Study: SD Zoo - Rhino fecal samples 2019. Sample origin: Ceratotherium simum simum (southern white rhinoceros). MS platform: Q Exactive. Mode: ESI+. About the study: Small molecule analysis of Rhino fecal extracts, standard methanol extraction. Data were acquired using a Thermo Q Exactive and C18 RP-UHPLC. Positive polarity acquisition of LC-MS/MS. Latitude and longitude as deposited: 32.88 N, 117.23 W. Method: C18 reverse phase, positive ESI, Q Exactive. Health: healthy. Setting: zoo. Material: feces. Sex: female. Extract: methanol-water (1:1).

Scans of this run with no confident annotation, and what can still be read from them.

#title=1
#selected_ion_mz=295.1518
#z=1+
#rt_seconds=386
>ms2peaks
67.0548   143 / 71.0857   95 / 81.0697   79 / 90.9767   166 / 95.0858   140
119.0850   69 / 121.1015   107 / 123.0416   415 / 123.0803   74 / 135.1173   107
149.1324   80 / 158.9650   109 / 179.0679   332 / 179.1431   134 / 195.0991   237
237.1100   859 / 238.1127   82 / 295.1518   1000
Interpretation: Ion C14H24NaO5+, likely [M+Na]+ of C14H24O5; structure open. (p = 0.75).
Fragment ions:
67.0548 C5H7+
71.0857 C5H11+
81.0697 C6H9+
95.0858 C7H11+
119.0850 C9H11+
121.1015 C9H13+
123.0416 C5H8NaO2+
123.0803 C8H11O+
135.1173 C10H15+
149.1324 C11H17+
179.0679 C8H12NaO3+
179.1431 C12H19O+
195.0991 C9H16NaO3+
237.1100 C11H18NaO4+ (loss of C3H6O)
295.1518 C14H24NaO5+ (precursor)
Chance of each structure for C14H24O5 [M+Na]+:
CC(CC1COC(C)(C)O1)C1OC(C)(C)OC1C=O 0.09
CC=CC1OC(C)(C)OC1C(O)C1COC(C)(C)O1 0.05
something else 0.86

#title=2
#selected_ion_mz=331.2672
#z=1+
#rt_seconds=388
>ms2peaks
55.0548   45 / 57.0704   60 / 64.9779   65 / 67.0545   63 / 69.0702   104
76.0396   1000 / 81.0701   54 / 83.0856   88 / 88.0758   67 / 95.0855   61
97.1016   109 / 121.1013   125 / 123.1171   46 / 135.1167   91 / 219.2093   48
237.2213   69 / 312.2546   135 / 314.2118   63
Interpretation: A weak lead: FA 16:0;O amide of glycine, C18H35NO4, [M+H]+. The selected precursor is its M+1 isotope peak. (p = 0.58)

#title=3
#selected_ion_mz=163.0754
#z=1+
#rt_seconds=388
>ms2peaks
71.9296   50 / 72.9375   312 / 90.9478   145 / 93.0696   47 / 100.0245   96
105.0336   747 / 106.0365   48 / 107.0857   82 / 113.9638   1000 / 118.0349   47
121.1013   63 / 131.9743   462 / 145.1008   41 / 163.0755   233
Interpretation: The ion is C10H11O2+. Some main peaks are unassigned, so the spectrum may be mixed.

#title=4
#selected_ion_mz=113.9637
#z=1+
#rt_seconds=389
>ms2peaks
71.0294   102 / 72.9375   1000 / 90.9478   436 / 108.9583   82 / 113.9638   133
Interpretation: Likely iron adduct ion: FeC2H4NO+. (p = 0.97)

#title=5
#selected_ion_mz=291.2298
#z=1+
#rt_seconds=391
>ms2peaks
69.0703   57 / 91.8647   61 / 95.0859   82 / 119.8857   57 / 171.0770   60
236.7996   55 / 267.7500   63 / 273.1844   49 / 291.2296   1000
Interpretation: The ion is C17H32NaO2+. Another ion of the same compound would help confirm this.

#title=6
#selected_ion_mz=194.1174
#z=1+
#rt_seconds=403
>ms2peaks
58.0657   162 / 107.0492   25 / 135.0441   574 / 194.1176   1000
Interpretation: [M]+ of C11H16NO2; best candidate, uncertain: (4-carboxyphenyl)methyl-trimethylazanium, C[N+](C)(C)Cc1ccc(C(=O)O)cc1. (p = 0.58).
Fragment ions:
58.0657 C3H8N+
107.0492 C7H7O+ (loss of C4H9NO)
135.0441 C8H7O2+ (loss of C3H9N)
194.1176 C11H16NO2+ (precursor)
Chance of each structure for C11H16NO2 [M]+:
(4-carboxyphenyl)methyl-trimethylazanium, C[N+](C)(C)Cc1ccc(C(=O)O)cc1 0.58
(3-carboxyphenyl)methyl-trimethylazanium, C[N+](C)(C)Cc1cccc(C(=O)O)c1 0.06
something else 0.36

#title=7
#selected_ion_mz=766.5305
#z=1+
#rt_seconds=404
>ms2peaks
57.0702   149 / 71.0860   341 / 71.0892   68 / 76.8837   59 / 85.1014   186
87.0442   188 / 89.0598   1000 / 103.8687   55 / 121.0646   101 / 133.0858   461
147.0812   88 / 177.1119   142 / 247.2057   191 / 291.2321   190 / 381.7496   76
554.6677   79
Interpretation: Tentatively CCCCCCCCCc1ccc(OCCOCCOCCOCCOCCOCCOCCOCCOCCOCCOCCOCCO)cc1 or a related isomer (C39H72O13, [M+NH4]+). Likely class: Phenol ethers. (p = 0.53).
Fragment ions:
57.0702 C4H9+
71.0860 C5H11+
85.1014 C6H13+
87.0442 C4H7O2+
89.0598 C4H9O2+
121.0646 C8H9O+
133.0858 C6H13O3+
147.0812 C10H11O+
177.1119 C8H17O4+
247.2057 C17H27O+
291.2321 C19H31O2+
Chance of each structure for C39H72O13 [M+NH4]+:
CCCCCCCCCc1ccc(OCCOCCOCCOCCOCCOCCOCCOCCOCCOCCOCCOCCO)cc1 0.34
CCCCCCC(C)(C)c1ccc(OCCOCCOCCOCCOCCOCCOCCOCCOCCOCCOCCOCCO)cc1 0.10
CCC(C)CCC(CC)c1ccc(OCCOCCOCCOCCOCCOCCOCCOCCOCCOCCOCCOCCO)cc1 0.06
CCCCC(CCCC)c1ccc(OCCOCCOCCOCCOCCOCCOCCOCCOCCOCCOCCOCCO)cc1 0.03
something else 0.47

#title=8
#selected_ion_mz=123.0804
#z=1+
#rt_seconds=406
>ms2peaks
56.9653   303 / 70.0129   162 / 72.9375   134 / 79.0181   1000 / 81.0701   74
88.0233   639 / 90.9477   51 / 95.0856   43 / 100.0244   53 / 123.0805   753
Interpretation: The ion is C8H11O+. Possibly formed in the source.

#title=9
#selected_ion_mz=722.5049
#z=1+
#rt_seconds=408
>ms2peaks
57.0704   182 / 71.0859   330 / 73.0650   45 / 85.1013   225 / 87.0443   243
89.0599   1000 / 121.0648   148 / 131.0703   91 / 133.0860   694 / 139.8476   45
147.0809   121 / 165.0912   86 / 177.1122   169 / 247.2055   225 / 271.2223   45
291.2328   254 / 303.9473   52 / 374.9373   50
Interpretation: Tentatively CCCCCCCCCc1ccc(OCCOCCOCCOCCOCCOCCOCCOCCOCCOCCOCCO)cc1 or a related isomer (C37H68O12, [M+NH4]+). Likely class: Phenol ethers. (p = 0.53).
Fragment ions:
57.0704 C4H9+
71.0859 C5H11+
73.0650 C4H9O+
85.1013 C6H13+
87.0443 C4H7O2+
89.0599 C4H9O2+
121.0648 C8H9O+
131.0703 C6H11O3+
133.0860 C6H13O3+
147.0809 C10H11O+
165.0912 C10H13O2+
177.1122 C8H17O4+
247.2055 C17H27O+
291.2328 C19H31O2+
Chance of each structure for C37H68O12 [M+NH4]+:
CCCCCCCCCc1ccc(OCCOCCOCCOCCOCCOCCOCCOCCOCCOCCOCCO)cc1 0.37
CCCCCCC(C)(C)c1ccc(OCCOCCOCCOCCOCCOCCOCCOCCOCCOCCOCCO)cc1 0.11
CCC(C)CCC(CC)c1ccc(OCCOCCOCCOCCOCCOCCOCCOCCOCCOCCOCCO)cc1 0.06
something else 0.46

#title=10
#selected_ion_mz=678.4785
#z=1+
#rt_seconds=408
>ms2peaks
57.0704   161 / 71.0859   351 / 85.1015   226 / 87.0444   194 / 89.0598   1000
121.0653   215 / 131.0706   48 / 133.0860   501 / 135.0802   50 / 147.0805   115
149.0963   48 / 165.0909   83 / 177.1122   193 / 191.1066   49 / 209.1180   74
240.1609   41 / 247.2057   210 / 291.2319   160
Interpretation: Tentatively CC(C)CCCCCCc1ccc(OCCOCCOCCOCCOCCOCCOCCOCCOCCOCCO)cc1 or a related isomer (C35H64O11, [M+NH4]+). Likely class: Phenol ethers. (p = 0.52).
Fragment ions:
57.0704 C4H9+
71.0859 C5H11+
85.1015 C6H13+
87.0444 C4H7O2+
89.0598 C4H9O2+
121.0653 C8H9O+
131.0706 C6H11O3+
133.0860 C6H13O3+
135.0802 C9H11O+
147.0805 C10H11O+
149.0963 C10H13O+
165.0909 C10H13O2+
177.1122 C8H17O4+
191.1066 C12H15O2+
209.1180 C12H17O3+
247.2057 C17H27O+
291.2319 C19H31O2+
Chance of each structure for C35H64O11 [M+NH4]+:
CCCCCCCCCc1ccc(OCCOCCOCCOCCOCCOCCOCCOCCOCCOCCO)cc1 0.29
CCCCCCC(C)(C)c1ccc(OCCOCCOCCOCCOCCOCCOCCOCCOCCOCCO)cc1 0.14
CC(C)C(C)CC(C)(C)c1ccc(OCCOCCOCCOCCOCCOCCOCCOCCOCCOCCO)cc1 0.06
CC(C)CCCCCCc1ccc(OCCOCCOCCOCCOCCOCCOCCOCCOCCOCCO)cc1 0.03
something else 0.48

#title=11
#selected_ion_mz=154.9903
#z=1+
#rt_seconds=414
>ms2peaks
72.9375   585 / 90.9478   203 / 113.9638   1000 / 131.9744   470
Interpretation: Reads as inorganic or metal-containing ion. (p = 0.80)

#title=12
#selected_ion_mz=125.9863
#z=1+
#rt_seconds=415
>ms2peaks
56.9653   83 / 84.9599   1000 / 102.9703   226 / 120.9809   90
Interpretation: Likely calcium adduct ion: CaC3H4NO2+. (p = 0.65)

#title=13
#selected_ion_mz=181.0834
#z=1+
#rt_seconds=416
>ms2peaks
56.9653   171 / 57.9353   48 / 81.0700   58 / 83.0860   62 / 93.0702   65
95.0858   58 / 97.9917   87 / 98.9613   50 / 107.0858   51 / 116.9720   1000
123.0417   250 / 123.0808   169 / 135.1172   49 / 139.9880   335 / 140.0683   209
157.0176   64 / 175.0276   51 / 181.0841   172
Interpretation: Ion formula probably C8H14NaO3+. Possibly formed in the source. Some main peaks are unassigned, so the spectrum may be mixed.

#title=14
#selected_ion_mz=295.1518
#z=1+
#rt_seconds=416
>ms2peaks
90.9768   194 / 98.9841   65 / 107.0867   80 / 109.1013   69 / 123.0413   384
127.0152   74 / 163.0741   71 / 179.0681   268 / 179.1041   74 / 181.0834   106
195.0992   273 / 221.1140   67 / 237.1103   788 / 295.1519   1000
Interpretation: Ion C14H24NaO5+, likely [M+Na]+ of C14H24O5; structure open. (p = 0.80).
Fragment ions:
109.1013 C8H13+
123.0413 C5H8NaO2+
163.0741 C8H12NaO2+
179.0681 C8H12NaO3+
179.1041 C9H16NaO2+
181.0834 C8H14NaO3+
195.0992 C9H16NaO3+
237.1103 C11H18NaO4+ (loss of C3H6O)
295.1519 C14H24NaO5+ (precursor)
Chance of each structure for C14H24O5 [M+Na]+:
CC(CC1COC(C)(C)O1)C1OC(C)(C)OC1C=O 0.10
CC=CC1OC(C)(C)OC1C(O)C1COC(C)(C)O1 0.05
something else 0.85

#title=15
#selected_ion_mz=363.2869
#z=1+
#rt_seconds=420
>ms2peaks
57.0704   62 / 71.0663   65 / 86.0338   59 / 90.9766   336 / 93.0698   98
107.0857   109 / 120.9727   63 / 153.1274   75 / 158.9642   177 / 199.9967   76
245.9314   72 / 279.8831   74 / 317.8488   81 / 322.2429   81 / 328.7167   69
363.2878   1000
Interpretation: Ion formula probably C21H40NaO3+. Another ion of the same compound would help confirm this.

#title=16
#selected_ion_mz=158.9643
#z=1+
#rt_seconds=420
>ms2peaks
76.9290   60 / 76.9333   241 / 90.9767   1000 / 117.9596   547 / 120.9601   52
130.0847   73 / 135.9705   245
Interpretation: Reads as inorganic or metal-containing ion. (p = 0.80)

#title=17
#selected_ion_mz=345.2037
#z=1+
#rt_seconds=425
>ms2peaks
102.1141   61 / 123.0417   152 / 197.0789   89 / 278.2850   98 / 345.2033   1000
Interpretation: Ion formula probably C19H30NaO4+. (p = 0.88).
Fragment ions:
123.0417 C5H8NaO2+
197.0789 C8H14NaO4+
345.2033 C19H30NaO4+ (precursor)

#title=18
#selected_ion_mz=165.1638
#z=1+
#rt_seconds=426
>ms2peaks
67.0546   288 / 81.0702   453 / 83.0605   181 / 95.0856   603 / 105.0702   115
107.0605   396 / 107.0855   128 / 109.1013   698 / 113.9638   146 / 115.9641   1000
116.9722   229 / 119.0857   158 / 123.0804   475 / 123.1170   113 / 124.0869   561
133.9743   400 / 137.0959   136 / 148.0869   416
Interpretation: Ion formula probably C12H21+. The call may need more than this one scan. Some main peaks are unassigned, so the spectrum may be mixed.

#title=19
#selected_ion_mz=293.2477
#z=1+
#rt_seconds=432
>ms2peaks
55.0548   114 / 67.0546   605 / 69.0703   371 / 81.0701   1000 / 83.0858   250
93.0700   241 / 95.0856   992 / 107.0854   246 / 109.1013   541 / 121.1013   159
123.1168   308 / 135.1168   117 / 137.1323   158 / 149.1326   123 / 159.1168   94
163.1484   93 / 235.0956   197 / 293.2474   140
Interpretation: A weak lead: FA 18:3 methyl ester, C19H32O2, [M+H]+. (p = 0.58).
Fragment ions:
55.0548 C4H7+
67.0546 C5H7+
69.0703 C5H9+
81.0701 C6H9+
83.0858 C6H11+
93.0700 C7H9+
95.0856 C7H11+
107.0854 C8H11+
109.1013 C8H13+
121.1013 C9H13+
123.1168 C9H15+
135.1168 C10H15+
137.1323 C10H17+
149.1326 C11H17+
159.1168 C12H15+
163.1484 C12H19+
293.2474 C19H33O2+ (precursor)

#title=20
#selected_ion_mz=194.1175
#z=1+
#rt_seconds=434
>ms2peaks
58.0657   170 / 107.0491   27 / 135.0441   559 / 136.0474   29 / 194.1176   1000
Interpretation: [M]+ of C11H16NO2; best candidate, uncertain: (4-carboxyphenyl)methyl-trimethylazanium, C[N+](C)(C)Cc1ccc(C(=O)O)cc1. (p = 0.57).
Fragment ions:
58.0657 C3H8N+
107.0491 C7H7O+ (loss of C4H9NO)
135.0441 C8H7O2+ (loss of C3H9N)
194.1176 C11H16NO2+ (precursor)
Chance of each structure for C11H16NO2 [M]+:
(4-carboxyphenyl)methyl-trimethylazanium, C[N+](C)(C)Cc1ccc(C(=O)O)cc1 0.57
(3-carboxyphenyl)methyl-trimethylazanium, C[N+](C)(C)Cc1cccc(C(=O)O)c1 0.06
something else 0.37

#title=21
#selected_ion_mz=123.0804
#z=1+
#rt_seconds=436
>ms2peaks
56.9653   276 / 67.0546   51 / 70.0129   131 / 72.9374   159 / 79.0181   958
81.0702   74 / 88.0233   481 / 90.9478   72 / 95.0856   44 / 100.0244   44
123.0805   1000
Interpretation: Ion C8H11O+, likely [M+H]+ of C8H10O; structure open.

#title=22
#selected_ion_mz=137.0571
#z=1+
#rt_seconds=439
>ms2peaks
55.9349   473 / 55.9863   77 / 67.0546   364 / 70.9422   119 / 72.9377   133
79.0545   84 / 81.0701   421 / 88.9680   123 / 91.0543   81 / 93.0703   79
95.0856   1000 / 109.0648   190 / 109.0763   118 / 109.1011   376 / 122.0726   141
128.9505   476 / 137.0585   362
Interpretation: Low-mass fragments fit 81.0701 C6H9+, 67.0546 C5H7+.

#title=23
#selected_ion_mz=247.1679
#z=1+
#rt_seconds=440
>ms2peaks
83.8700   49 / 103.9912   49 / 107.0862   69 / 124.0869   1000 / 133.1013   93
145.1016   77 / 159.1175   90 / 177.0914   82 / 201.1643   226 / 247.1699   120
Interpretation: The ion at 124.0869 would be the monomer if this is a proton-bound dimer. Low-mass fragments fit 145.1016 C11H13+, 133.1013 C10H13+, 124.0869 C6H10N3+.

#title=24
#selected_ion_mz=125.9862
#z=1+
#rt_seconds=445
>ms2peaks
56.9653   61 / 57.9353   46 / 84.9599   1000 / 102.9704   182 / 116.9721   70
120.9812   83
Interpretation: Reads as inorganic or metal-containing ion. (p = 0.80)

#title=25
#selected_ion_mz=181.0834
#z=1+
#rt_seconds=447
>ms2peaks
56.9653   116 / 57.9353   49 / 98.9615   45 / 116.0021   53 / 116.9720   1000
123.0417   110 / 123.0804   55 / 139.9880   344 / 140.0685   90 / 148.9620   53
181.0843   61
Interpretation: Ion formula probably C8H14NaO3+. Possibly formed in the source. Some main peaks are unassigned, so the spectrum may be mixed.
